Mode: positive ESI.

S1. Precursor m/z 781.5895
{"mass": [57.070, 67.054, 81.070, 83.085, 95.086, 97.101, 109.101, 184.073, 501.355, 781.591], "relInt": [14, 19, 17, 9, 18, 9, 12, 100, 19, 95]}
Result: Fragments with one fitting formula: 109.101 C8H13+, 95.086 C7H11+, 81.070 C6H9+, 67.054 C5H7+, 57.070 C4H9+. No formula scored well. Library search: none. RT 11.7 min.

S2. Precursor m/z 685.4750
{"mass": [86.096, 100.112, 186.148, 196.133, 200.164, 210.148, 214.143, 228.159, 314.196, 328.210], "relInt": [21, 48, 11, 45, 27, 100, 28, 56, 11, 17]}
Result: C35H65N4O9+; most likely C35H61N3O9 as [M+NH4]+. No structure assigned. Class: Peptidomimetics. RT 11.7 min.
Structure candidates for C35H61N3O9 [M+NH4]+, most likely first: Enniatin A1, CCC(C)C1C(=O)OC(C(C)C)C(=O)N(C)C(C(C)CC)C(=O)OC(C(C)C)C(=O)N(C)C(C(C)C)C(=O)OC(C(C)C)C(=O)N1C: 10%; CCC(C)C1C(=O)OC(C(C)C)C(=O)N(C)C(CC(C)C)C(=O)OC(C(C)C)C(=O)N(C)C(C(C)C)C(=O)OC(C(C)C)C(=O)N1C: 3%; something else: 87%

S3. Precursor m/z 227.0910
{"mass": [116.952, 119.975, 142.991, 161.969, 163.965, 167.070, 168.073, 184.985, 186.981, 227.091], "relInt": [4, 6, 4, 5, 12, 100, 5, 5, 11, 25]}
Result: Mass differences fit C2H4O2 to 167.070. C11H15O5+; most likely C11H14O5 as [M+H]+. No structure assigned. RT 11.7 min.

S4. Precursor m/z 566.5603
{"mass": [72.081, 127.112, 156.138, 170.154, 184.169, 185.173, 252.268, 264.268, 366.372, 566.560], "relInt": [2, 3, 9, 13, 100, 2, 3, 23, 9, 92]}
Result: C35H72N3O2+; most likely C35H71N3O2 as [M+H]+. No structure assigned. Class: Fatty Acyls. RT 11.7 min.
Structure candidates for C35H71N3O2 [M+H]+, most likely first: CCCCCCCCCCCCCCCCCCCC(=O)NCCCCNCCCNC(=O)CCCCCCC (in silico): 14%; something else: 86%

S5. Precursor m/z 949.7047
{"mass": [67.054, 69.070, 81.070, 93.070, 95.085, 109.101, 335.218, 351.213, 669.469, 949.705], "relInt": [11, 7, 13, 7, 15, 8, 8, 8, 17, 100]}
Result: Fragments with one fitting formula: 109.101 C8H13+, 95.085 C7H11+, 93.070 C7H9+, 81.070 C6H9+, 67.054 C5H7+. No formula scored well. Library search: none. RT 11.7 min.

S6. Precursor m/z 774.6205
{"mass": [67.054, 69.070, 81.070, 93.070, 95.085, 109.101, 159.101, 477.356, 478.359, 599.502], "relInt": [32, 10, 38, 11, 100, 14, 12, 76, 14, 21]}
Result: C47H84NO7+; most likely C47H80O7 as [M+NH4]+. No structure assigned. RT 11.7 min.

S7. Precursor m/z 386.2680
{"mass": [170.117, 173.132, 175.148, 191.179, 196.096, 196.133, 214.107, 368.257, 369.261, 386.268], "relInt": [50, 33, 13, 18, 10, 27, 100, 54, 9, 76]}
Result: Mass differences fit H2O to 368.257. C24H36NO3+; most likely C24H35NO3 as [M+H]+. No structure assigned. RT 11.7 min.

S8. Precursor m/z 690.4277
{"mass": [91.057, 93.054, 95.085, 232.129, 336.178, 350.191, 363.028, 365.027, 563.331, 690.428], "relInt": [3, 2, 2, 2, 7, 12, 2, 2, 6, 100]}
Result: C35H61N3NaO9+; most likely C35H61N3O9 as [M+Na]+. No structure assigned. Class: Peptidomimetics. RT 11.7 min.
Structure candidates for C35H61N3O9 [M+Na]+, most likely first: Enniatin A1, CCC(C)C1C(=O)OC(C(C)C)C(=O)N(C)C(C(C)CC)C(=O)OC(C(C)C)C(=O)N(C)C(C(C)C)C(=O)OC(C(C)C)C(=O)N1C: 25%; CCC(C)C1C(=O)OC(C(C)C)C(=O)N(C)C(CC(C)C)C(=O)OC(C(C)C)C(=O)N(C)C(C(C)C)C(=O)OC(C(C)C)C(=O)N1C: 19%; CCC(C)C1OC(=O)C(C(C)C)N(C)C(=O)C(C(C)C)OC(=O)C(CC(C)C)N(C)C(=O)C(C(C)C)OC(=O)C(C(C)C)N(C)C1=O: 7%; CCC(C)C1NC(=O)C(C(C)C)OC(=O)C(C(C)CC)N(C)C(=O)C(C(C)C)OC(=O)C(C(C)CC)N(C)C(=O)C(C(C)C)OC1=O (in silico): 3%; something else: 46%

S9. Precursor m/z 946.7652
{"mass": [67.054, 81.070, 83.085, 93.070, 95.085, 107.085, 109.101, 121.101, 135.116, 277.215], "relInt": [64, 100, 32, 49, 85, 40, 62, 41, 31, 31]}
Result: Best ion formula, uncertain: C57H104NO9+. RT 11.7 min.

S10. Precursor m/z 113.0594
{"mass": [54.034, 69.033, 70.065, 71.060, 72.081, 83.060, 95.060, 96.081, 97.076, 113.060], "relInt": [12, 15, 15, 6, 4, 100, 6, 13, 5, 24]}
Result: Fragments with one fitting formula: 83.060 C4H7N2+, 71.060 C3H7N2+, 69.033 C4H5O+, 54.034 C3H4N+. No formula scored well. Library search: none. RT 11.8 min.

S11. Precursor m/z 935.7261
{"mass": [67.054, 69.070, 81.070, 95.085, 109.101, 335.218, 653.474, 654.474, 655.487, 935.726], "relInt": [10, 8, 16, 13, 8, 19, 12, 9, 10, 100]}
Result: C57H100NaO8+; most likely C57H100O8 as [M+Na]+. No structure assigned. A better scan would help confirm this. RT 11.8 min.

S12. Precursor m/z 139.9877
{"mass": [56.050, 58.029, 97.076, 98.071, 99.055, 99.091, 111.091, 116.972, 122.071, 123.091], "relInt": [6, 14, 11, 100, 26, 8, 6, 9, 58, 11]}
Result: No formula scored well. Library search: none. RT 11.8 min.

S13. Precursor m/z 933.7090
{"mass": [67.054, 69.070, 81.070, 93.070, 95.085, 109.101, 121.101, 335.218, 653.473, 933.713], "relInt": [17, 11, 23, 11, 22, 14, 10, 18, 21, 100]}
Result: Best ion formula, uncertain: C57H98NaO8+. RT 11.8 min.

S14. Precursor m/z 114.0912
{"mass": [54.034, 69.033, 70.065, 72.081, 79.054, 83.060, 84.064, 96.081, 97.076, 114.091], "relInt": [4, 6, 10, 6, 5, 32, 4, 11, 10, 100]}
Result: Mass differences fit H2O to 96.081, H2O + NH3 to 79.054, C2H2O to 72.081, C2H7N to 69.033. C6H12NO+; most likely C6H11NO as [M+H]+. No structure assigned. RT 11.8 min.
Structure candidates for C6H11NO [M+H]+, most likely first: Caprolactam, OC1=NCCCCC1: 41%; 3-iminohexan-2-one, CCCC(=N)C(C)=O: 4%; something else: 55%

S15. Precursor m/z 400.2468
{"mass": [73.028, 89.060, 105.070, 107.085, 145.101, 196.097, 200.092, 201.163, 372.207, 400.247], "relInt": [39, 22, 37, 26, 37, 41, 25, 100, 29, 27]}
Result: C24H34NO4+; most likely C24H33NO4 as [M+H]+. No structure assigned. RT 11.8 min.
Structure candidates for C24H33NO4 [M+H]+, most likely first: CC=CC=CC1C=CC2CC(C)CCC2C1(C)C(=O)C1C(=O)NC(C(C)O)C1=O: 30%; CC=CC=CC1C=CC2CC(C)CCC2C1(C)C(O)=C1C(=O)C(CO)N(C)C1=O: 20%; something else: 50%

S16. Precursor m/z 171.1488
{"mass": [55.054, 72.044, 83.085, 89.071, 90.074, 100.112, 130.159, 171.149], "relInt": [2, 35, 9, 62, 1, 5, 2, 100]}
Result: C9H19N2O+; most likely C9H18N2O as [M+H]+. No structure assigned. RT 11.8 min.
Structure candidates for C9H18N2O [M+H]+, most likely first: 3-Cyclohexyl-1,1-dimethylurea, CN(C)C(=O)NC1CCCCC1: 28%; something else: 72%

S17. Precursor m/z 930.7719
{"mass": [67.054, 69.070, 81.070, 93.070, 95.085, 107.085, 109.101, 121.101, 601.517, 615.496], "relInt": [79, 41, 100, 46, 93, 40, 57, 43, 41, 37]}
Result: C57H104NO8+; most likely C57H100O8 as [M+NH4]+. No structure assigned. RT 11.8 min.

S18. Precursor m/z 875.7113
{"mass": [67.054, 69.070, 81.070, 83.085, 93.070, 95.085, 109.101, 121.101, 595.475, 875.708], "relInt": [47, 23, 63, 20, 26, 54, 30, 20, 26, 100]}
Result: Fragments with one fitting formula: 109.101 C8H13+, 95.085 C7H11+, 93.070 C7H9+, 81.070 C6H9+, 67.054 C5H7+. No formula scored well. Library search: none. RT 11.8 min.

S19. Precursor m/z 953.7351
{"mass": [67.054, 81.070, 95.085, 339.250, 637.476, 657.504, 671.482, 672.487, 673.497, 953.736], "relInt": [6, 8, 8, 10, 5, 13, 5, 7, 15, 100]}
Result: Best ion formula, uncertain: C57H102NaO9+. RT 11.9 min.

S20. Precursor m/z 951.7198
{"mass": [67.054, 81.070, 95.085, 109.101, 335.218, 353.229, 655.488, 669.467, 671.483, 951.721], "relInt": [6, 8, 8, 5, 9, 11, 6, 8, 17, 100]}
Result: Best ion formula, uncertain: C57H100NaO9+. RT 11.9 min.

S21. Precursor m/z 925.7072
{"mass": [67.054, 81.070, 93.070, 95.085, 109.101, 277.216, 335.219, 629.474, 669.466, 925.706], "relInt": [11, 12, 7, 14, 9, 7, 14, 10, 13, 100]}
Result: Best ion formula, uncertain: C55H98NaO9+. RT 11.9 min.

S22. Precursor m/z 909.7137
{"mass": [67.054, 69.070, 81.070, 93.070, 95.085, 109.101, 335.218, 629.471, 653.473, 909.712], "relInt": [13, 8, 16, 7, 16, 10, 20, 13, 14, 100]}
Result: Best ion formula, uncertain: C55H98NaO8+. RT 11.9 min.

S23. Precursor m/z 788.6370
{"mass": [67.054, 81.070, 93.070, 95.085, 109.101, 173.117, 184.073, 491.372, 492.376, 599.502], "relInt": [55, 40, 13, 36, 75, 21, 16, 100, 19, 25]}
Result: C48H86NO7+; most likely C48H82O7 as [M+NH4]+. No structure assigned. Class: Glycerolipids. RT 11.9 min.

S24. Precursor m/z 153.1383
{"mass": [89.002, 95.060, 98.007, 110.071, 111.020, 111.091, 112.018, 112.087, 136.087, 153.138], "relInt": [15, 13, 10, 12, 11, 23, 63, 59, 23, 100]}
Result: Mass differences fit C3H6 to 111.091. Ion formula C9H17N2+; adduct and structure open. Another ion of the same compound would help confirm this. Some main peaks are unassigned, so the spectrum may be mixed. RT 11.9 min.

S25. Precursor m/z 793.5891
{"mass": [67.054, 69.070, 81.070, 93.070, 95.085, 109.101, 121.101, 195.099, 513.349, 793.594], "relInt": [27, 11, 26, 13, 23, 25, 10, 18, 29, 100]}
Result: Fragments with one fitting formula: 109.101 C8H13+, 95.085 C7H11+, 93.070 C7H9+, 81.070 C6H9+, 67.054 C5H7+. No formula scored well. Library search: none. RT 11.9 min.

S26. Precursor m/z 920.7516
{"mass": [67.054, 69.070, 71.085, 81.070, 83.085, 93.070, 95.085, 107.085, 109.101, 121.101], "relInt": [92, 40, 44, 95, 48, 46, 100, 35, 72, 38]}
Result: Fragments with one fitting formula: 109.101 C8H13+, 95.085 C7H11+, 83.085 C6H11+, 81.070 C6H9+, 67.054 C5H7+. No formula scored well. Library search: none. RT 12.0 min.

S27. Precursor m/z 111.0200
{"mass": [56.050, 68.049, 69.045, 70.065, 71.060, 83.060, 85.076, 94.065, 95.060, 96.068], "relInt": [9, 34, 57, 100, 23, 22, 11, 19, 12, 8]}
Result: No formula scored well. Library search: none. RT 12.0 min.

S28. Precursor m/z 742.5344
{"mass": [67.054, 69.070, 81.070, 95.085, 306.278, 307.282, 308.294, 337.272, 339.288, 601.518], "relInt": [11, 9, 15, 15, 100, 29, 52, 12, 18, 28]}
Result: Tentatively LNAPE 18:1/N-18:2, CCCCCC=CCC=CCCCCCCCC(=O)NCCOP(=O)(O)OCC(O)COC(=O)CCCCCCCC=CCCCCCCCC or a related isomer (C41H76NO8P, [M+H]+). Class: Glycerophospholipids. RT 12.0 min.
Structure candidates for C41H76NO8P [M+H]+, most likely first: LNAPE 18:1/N-18:2, CCCCCC=CCC=CCCCCCCCC(=O)NCCOP(=O)(O)OCC(O)COC(=O)CCCCCCCC=CCCCCCCCC: 56%; something else: 44%

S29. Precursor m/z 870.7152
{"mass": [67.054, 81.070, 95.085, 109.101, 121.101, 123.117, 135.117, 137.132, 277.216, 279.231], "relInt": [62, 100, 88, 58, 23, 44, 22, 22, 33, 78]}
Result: Fragments with one fitting formula: 123.117 C9H15+, 109.101 C8H13+, 95.085 C7H11+, 81.070 C6H9+, 67.054 C5H7+. No formula scored well. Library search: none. RT 12.0 min.

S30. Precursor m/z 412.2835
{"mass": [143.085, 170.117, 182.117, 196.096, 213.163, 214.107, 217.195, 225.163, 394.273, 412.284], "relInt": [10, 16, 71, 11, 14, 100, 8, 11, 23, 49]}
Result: Mass differences fit H2O to 394.273. Ion formula C26H38NO3+; adduct and structure open. Class: Prenol lipids. RT 12.0 min.

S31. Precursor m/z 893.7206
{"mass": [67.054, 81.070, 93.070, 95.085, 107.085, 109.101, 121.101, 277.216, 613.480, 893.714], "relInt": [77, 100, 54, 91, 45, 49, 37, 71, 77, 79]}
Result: Best ion formula, uncertain: C55H98NaO7+. RT 12.0 min.

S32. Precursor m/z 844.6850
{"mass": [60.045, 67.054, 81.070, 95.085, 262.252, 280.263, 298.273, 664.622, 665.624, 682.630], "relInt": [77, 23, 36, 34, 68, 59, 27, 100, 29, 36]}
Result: Mass differences fit C6H12O6 to 664.622. A weak lead: HexCer 42:1;O4, C48H93NO10, [M+H]+. RT 12.0 min.

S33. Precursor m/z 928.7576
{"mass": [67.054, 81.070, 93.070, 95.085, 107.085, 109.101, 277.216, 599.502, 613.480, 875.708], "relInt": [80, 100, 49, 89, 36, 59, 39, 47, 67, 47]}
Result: Best ion formula, uncertain: C57H102NO8+. RT 12.0 min.

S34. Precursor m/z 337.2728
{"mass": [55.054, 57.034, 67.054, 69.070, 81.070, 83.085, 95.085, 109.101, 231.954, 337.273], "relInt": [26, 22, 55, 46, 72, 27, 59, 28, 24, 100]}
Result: A weak lead: MG 18:2, C21H38O4, [M+H-H2O]+. RT 12.0 min.

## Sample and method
Organism: Alternaria
Instrument: Q Exactive
Time: 3 weeks
Method: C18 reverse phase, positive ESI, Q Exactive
Extract: ethyl acetate
Material: fungal culture extract
Study: Chemical and Genetic Fungal Diversity
